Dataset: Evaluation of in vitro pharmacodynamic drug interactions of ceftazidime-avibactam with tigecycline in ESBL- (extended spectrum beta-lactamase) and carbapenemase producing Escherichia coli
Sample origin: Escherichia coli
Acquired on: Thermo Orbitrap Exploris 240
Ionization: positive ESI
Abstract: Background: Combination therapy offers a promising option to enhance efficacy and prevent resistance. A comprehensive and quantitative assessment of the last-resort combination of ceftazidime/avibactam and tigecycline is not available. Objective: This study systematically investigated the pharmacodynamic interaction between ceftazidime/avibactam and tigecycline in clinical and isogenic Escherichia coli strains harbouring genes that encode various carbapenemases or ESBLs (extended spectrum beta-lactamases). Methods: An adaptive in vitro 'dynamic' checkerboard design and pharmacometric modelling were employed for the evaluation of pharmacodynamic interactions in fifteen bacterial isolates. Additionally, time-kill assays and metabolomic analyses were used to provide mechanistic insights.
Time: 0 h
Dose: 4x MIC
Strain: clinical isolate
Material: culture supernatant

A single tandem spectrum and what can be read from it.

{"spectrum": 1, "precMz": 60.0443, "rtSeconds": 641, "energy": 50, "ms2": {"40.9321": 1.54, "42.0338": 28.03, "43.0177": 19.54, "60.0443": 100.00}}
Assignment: The ion is C2H6NO+. May be an in-source fragment.
Assigned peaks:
- 60.0443: C2H6NO+ precursor
- 43.0177: C2H3O+ (loss of NH3)
- 42.0338: C2H4N+ (loss of H2O)
